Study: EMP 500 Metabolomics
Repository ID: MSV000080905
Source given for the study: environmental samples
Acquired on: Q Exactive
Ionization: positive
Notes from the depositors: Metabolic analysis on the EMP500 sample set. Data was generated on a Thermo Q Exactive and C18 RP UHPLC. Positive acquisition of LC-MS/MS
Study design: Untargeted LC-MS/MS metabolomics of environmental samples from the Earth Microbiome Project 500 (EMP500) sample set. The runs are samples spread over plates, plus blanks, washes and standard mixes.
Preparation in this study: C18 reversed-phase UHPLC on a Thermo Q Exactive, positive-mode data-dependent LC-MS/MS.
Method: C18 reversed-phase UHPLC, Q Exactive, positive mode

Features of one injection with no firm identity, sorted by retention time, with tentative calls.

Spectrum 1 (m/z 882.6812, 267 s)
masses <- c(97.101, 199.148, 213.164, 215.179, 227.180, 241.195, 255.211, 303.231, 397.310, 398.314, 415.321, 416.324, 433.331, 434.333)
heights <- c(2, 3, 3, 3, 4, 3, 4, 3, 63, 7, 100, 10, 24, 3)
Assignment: Tentative composition C54H92NO8+. Another ion of the same compound would help confirm this.

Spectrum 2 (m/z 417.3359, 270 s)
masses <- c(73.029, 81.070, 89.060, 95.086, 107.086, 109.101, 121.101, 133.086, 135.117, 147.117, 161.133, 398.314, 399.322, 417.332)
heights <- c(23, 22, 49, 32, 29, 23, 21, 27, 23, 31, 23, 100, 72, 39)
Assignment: Main product ions: 161.133 C12H17+, 147.117 C11H15+, 109.101 C8H13+, 107.086 C8H11+, 95.086 C7H11+, 73.029 C3H5O2+. Likely formula C27H44O3 ([M+H]+, ion C27H45O3+).

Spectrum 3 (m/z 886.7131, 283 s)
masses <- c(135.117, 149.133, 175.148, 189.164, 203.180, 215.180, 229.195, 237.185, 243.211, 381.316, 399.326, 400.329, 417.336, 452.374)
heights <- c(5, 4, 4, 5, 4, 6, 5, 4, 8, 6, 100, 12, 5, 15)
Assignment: Likely formula C27H46O4 ([2M+NH4]+, ion C54H96NO8+). Class: Steroids and steroid derivatives. Another ion of the same compound would help confirm this.

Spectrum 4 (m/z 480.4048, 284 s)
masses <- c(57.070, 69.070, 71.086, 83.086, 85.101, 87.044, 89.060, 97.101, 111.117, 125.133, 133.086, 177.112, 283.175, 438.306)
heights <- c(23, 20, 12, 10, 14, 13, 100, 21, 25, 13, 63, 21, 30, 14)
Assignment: Tentative composition C29H54NO4+. The call may need more than this one scan.

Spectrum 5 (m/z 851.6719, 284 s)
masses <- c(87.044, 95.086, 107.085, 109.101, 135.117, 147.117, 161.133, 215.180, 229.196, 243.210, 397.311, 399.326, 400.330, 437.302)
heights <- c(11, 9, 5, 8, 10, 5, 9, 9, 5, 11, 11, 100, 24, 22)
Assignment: By mass alone: 161.133 C12H17+, 135.117 C10H15+, 87.044 C4H7O2+.

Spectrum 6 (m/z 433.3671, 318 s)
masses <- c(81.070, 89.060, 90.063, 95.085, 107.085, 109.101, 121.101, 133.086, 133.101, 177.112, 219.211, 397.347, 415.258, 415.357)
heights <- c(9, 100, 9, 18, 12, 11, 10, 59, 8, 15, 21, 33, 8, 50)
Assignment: Neutral losses: H2O to 415.357, 2 H2O to 397.347. Composition C28H49O3+; not identified further. This scan alone may not settle the call.

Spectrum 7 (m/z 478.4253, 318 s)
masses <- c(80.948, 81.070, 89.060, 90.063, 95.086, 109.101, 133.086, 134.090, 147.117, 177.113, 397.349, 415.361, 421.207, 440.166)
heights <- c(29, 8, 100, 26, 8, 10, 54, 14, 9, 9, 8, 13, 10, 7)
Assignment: Main product ions: 147.117 C11H15+, 109.101 C8H13+, 95.086 C7H11+, 81.070 C6H9+. Tentative composition C30H56NO3+.

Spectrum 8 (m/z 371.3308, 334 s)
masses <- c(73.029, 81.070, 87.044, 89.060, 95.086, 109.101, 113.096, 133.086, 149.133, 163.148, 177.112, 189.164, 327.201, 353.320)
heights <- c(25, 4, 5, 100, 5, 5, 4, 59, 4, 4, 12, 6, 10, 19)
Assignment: Neutral losses: H2O to 353.320. By mass alone: 89.060 C4H9O2+, 87.044 C4H7O2+, 73.029 C3H5O2+. Often a marker: 89.060 (polyethylene glycol unit); isomers are possible.
